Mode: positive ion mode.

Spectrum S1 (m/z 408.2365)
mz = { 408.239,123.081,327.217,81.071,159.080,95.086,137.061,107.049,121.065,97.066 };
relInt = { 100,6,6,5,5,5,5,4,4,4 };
assignment = ["C20H35NNaO6+ (precursor)","C8H11O+","C16H32NaO5+ (C4H3NO lost)","C6H9+","","C7H11+","C8H9O2+","C7H7O+","C8H9O+","C6H9O+"]
Result: Tentative composition C20H35NNaO6+. A better scan would help confirm this. Eluted at 12.4 min.

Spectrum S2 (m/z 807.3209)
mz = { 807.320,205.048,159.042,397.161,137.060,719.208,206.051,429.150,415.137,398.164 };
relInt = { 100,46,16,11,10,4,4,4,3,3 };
assignment = ["C41H52NaO15+ (precursor)","C9H10NaO4+","C8H8NaO2+","C30H21O+","C8H9O2+","","","C30H21O3+","",""]
Result: Tentative composition C41H52NaO15+. Eluted at 12.3 min.
Ranked candidates for C41H52O15 [M+Na]+: 0.10 COc1cc(CC(CO)C(CO)Cc2ccc(OC(CO)C(O)c3cc(OC)c(OC(CO)C(O)c4ccc(O)c(OC)c4)c(OC)c3)c(OC)c2)ccc1O (in silico); 0.90 other

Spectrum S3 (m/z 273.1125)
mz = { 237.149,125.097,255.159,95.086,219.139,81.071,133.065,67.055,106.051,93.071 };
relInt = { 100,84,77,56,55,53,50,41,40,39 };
assignment = ["","C8H13O+","","C7H11+","","C6H9+","C9H9O+","C5H7+","","C7H9+"]
Result: Tentative composition C16H17O4+. Eluted at 12.3 min.

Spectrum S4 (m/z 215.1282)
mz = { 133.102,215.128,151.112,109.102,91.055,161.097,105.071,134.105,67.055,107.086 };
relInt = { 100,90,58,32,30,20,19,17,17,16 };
assignment = ["C10H13+ (CH6O4 lost)","C11H19O4+ (precursor)","C10H15O+ (CH2O2 + H2O lost)","C8H13+","C7H7+","C11H13O+ (3 H2O lost)","C8H9+","","C5H7+","C8H11+"]
Result: Tentatively the lipid FA 11:2;O2 (C11H18O4, [M+H]+). Eluted at 12.3 min.

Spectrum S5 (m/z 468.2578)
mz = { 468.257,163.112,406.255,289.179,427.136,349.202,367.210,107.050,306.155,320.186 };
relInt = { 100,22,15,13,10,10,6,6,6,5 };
assignment = ["C22H39NNaO8+ (precursor)","C11H15O+","","C16H26NaO3+","","C18H30NaO5+","C18H32NaO6+","C7H7O+","C11H25NNaO7+",""]
Result: Tentative composition C22H39NNaO8+. Another ion of the same compound would help confirm this. Eluted at 12.3 min.

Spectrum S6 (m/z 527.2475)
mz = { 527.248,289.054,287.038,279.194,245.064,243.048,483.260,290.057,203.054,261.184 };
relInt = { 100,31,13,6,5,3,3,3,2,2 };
assignment = ["C24H40NaO11+ (precursor)","C9H14NaO9+","C9H12NaO9+","C15H28NaO3+","","C8H12NaO7+","C23H40NaO9+ (CO2 lost)","","C6H12NaO6+","C15H26NaO2+"]
Result: Likely formula C24H40O11 ([M+Na]+, ion C24H40NaO11+). Eluted at 12.4 min.

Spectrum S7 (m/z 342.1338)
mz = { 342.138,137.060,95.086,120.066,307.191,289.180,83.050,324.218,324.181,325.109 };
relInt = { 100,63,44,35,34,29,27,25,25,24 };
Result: Precursor loses NH3 to 325.109. Tentative formulas, best first: C19H20NO5+, score 0.65. If C19H20NO5+: peaks explained: 325.109 C19H17O5+, 137.060 C8H9O2+, 120.066 C4H10NO3+, 95.086 C7H11+, 83.050 C5H7O+. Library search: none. Eluted at 12.3 min.

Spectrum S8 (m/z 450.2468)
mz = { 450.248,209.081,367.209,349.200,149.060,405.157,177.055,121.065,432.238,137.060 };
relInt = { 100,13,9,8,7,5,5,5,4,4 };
assignment = ["C22H37NNaO7+ (precursor)","C11H13O4+","","C18H30NaO5+","C9H9O2+","","C10H9O3+","C8H9O+","C22H35NNaO6+ (H2O lost)","C8H9O2+"]
Result: Tentative composition C22H37NNaO7+. Another ion of the same compound would help confirm this. Eluted at 12.3 min.

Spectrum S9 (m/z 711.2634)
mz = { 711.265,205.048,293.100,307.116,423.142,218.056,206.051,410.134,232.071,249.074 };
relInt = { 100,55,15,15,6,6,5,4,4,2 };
assignment = ["C35H44NaO14+ (precursor)","C9H10NaO4+","C13H18NaO6+","C14H20NaO6+","","C10H11NaO4+•","","","","C11H14NaO5+"]
Result: Likely formula C35H44O14 ([M+Na]+, ion C35H44NaO14+). Eluted at 12.3 min.

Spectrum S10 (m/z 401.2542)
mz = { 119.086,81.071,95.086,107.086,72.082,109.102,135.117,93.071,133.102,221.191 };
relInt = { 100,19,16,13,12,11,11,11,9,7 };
assignment = ["C9H11+","C6H9+","C7H11+","C8H11+","","C8H13+","C10H15+","C7H9+","C10H13+","C15H25O+"]
Result: Likely formula C21H36O7 ([M+H]+, ion C21H37O7+). Eluted at 12.3 min.

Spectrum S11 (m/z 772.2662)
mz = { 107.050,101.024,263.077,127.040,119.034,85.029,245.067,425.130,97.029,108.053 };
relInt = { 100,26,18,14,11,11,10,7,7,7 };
assignment = ["C7H7O+","C4H5O3+","C10H15O8+","C6H7O3+","C4H7O4+","C4H5O2+","C10H13O7+","C16H25O13+","C5H5O2+",""]
Result: Likely formula C34H42O19 ([M+NH4]+, ion C34H46NO19+). Eluted at 12.2 min.

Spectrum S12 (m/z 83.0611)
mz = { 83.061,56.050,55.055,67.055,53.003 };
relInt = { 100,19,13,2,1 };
assignment = ["C4H7N2+ (precursor)","C3H6N+ (HCN lost)","","",""]
Result: Tentative composition C4H7N2+. Eluted at 12.4 min.
Ranked candidates for C4H6N2 [M+H]+: 0.09 Fomepizole, Cc1cn[nH]c1; 0.07 4-methylimidazole, Cc1cnc[nH]1; 0.05 1-Methylimidazole, Cn1ccnc1; 0.04 2-Methylimidazole, Cc1ncc[nH]1; 0.75 other

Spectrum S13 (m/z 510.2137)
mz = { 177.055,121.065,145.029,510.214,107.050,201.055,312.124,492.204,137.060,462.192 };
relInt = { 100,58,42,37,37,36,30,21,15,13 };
assignment = ["C10H9O3+ feruloyl acylium","C8H9O+ (*CCc1ccc(O)cc1)","C9H5O2+","C28H32NO8+ (precursor)","C7H7O+ hydroxybenzyl","C12H9O3+","C18H18NO4+ (*Oc1ccc(C=CC(=O)NCCc2ccc(O)cc2)cc1OC)","C28H30NO7+ (H2O lost)","C8H9O2+",""]
Result: [M+H]+ of C28H31NO8, probably Erythro-canabisine H, COc1cc(C(O)C(CO)Oc2ccc(C=CC(=O)NCCc3ccc(O)cc3)cc2OC)ccc1O. Class: Lignan glycosides. Eluted at 12.4 min.
Ranked candidates for C28H31NO8 [M+H]+: 0.73 Erythro-canabisine H, COc1cc(C(O)C(CO)Oc2ccc(C=CC(=O)NCCc3ccc(O)cc3)cc2OC)ccc1O; 0.27 other

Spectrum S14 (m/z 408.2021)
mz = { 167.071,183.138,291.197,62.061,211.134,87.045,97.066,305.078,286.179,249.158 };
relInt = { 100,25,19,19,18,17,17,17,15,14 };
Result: By mass alone: 97.066 C6H9O+, 87.045 C4H7O2+. Tentative formulas, best first: C21H30NO7+, score 0.47. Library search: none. Eluted at 12.3 min.

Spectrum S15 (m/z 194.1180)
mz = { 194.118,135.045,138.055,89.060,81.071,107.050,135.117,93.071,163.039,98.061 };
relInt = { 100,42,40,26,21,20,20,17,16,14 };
assignment = ["C11H16NO2+ (precursor)","C8H7O2+ (C3H9N lost)","C7H8NO2+ (C4H8 lost)","","C6H9+","C7H7O+ (C4H9NO lost)","C10H15+ (CHNO2 lost)","C7H9+","","C5H8NO+ (C6H8O lost)"]
Result: Likely formula C11H15NO2 ([M+H]+, ion C11H16NO2+). Eluted at 12.4 min.

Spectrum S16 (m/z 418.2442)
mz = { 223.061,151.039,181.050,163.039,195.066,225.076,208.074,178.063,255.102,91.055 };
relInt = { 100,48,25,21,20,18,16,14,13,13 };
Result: By mass alone: 151.039 C8H7O3+, 91.055 C7H7+. No confident formula. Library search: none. Eluted at 12.4 min.

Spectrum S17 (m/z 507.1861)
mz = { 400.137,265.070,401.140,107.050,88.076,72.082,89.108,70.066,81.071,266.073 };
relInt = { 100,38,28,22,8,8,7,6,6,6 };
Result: By mass alone: 107.050 C7H7O+, 89.108 C4H13N2+, 88.076 C4H10NO+, 81.071 C6H9+, 72.082 C4H10N+, 70.066 C4H8N+. Tentative formulas, best first: C24H28N4NaO7+, score 0.10. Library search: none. Eluted at 12.2 min.

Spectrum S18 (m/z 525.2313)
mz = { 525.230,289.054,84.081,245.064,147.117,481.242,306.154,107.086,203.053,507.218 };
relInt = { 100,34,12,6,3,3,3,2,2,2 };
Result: By mass alone: 147.117 C11H15+, 107.086 C8H11+, 84.081 C5H10N+. No confident formula. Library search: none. Eluted at 12.3 min.

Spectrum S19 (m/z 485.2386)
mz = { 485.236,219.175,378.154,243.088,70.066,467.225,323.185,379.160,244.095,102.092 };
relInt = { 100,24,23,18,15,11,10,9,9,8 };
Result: By mass alone: 102.092 C5H12NO+, 70.066 C4H8N+. No confident formula. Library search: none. Eluted at 12.3 min.

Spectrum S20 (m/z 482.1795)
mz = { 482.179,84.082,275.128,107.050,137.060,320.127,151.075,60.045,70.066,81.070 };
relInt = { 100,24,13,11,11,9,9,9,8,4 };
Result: Precursor loses C6H10O5 to 320.127. By mass alone: 107.050 C7H7O+, 84.082 C5H10N+, 81.070 C6H9+, 70.066 C4H8N+. No confident formula. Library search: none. Eluted at 12.3 min.

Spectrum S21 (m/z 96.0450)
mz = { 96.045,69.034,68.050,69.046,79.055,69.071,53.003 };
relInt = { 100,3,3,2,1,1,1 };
assignment = ["C5H6NO+ (precursor)","C4H5O+ (HCN lost)","C4H6N+ (CO lost)","","","","C3HO+ (C2H5N lost)"]
Result: Tentative composition C5H6NO+. Eluted at 12.3 min.

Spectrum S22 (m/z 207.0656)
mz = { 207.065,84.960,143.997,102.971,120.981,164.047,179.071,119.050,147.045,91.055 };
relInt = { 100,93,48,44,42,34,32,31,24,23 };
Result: The ion is C11H11O4+. Eluted at 12.3 min.

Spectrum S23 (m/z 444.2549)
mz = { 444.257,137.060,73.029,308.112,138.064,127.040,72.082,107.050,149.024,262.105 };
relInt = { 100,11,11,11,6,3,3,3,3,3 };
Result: By mass alone: 137.060 C8H9O2+, 127.040 C6H7O3+, 107.050 C7H7O+, 73.029 C3H5O2+, 72.082 C4H10N+. No confident formula. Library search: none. Eluted at 12.3 min.

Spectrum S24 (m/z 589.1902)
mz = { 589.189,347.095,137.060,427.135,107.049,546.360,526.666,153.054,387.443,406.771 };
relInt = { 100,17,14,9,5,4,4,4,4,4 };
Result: The ion is C27H34NaO13+. Another ion of the same compound would help confirm this. Eluted at 12.2 min.

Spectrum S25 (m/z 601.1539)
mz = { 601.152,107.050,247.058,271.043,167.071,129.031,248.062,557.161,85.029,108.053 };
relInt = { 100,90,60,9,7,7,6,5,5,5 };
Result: By mass alone: 107.050 C7H7O+, 85.029 C4H5O2+. No confident formula. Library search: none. Eluted at 12.4 min.

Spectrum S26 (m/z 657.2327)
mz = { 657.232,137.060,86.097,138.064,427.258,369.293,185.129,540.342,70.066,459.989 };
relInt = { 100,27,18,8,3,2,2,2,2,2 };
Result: By mass alone: 86.097 C5H12N+, 70.066 C4H8N+. No confident formula. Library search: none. Eluted at 12.4 min.

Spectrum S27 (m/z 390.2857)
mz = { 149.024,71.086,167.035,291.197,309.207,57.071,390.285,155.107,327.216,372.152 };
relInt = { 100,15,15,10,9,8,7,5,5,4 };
assignment = ["C8H5O3+","C5H11+","C8H7O4+","C18H27O3+ (C2H13NO3 lost)","C18H29O4+ (C2H11NO2 lost)","C4H9+","C20H40NO6+ (precursor)","C9H15O2+","",""]
Result: Tentative composition C20H40NO6+. Another ion of the same compound would help confirm this. Eluted at 12.4 min.

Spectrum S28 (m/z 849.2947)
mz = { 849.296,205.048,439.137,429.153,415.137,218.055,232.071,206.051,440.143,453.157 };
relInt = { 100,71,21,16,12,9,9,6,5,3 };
assignment = ["C42H50NaO17+ (precursor)","C9H10NaO4+","","","","","C11H13NaO4+•","","","C25H25O8+"]
Result: Likely formula C42H50O17 ([M+Na]+, ion C42H50NaO17+). Eluted at 12.3 min.

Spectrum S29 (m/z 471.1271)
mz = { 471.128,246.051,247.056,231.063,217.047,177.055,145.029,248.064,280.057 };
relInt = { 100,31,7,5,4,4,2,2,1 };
assignment = ["C22H24NaO10+ (precursor)","C11H11NaO5+•","","C11H12NaO4+","","C10H9O3+","C9H5O2+","",""]
Result: Likely formula C22H24O10 ([M+Na]+, ion C22H24NaO10+). Eluted at 12.4 min.

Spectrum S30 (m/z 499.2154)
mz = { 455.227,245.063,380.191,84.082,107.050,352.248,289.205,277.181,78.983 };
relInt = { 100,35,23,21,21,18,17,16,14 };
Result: Precursor loses CO2 to 455.227. By mass alone: 107.050 C7H7O+, 84.082 C5H10N+. No confident formula. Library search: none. Eluted at 12.3 min.

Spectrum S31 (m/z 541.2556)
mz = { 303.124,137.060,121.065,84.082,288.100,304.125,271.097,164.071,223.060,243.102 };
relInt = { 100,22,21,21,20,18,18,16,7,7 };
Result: By mass alone: 121.065 C8H9O+, 84.082 C5H10N+. No confident formula. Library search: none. Eluted at 12.2 min.

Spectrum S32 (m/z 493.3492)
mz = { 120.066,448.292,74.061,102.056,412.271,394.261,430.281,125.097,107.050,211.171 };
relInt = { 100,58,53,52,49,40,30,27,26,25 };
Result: Precursor loses C2H7N to 448.292. By mass alone: 125.097 C8H13O+, 120.066 C4H10NO3+, 107.050 C7H7O+, 102.056 C4H8NO2+, 74.061 C3H8NO+. Tentative formulas, best first: C24H49N2O8+, score 0.27. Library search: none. Eluted at 12.2 min.

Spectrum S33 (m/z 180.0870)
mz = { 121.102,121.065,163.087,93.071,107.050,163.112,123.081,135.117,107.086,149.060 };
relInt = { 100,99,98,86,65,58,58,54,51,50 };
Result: The ion is C6H14NO5+. Another ion of the same compound would help confirm this. Much of the strong signal is not assigned to this ion. Eluted at 12.3 min.

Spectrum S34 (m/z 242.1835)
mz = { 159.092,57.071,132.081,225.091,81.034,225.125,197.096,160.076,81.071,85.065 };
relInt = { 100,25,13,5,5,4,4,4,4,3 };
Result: No confident formula. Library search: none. Eluted at 12.3 min.

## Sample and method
Species: Cyrtopodium glutiniferum
Acquired on: Q Exactive Plus
Preparation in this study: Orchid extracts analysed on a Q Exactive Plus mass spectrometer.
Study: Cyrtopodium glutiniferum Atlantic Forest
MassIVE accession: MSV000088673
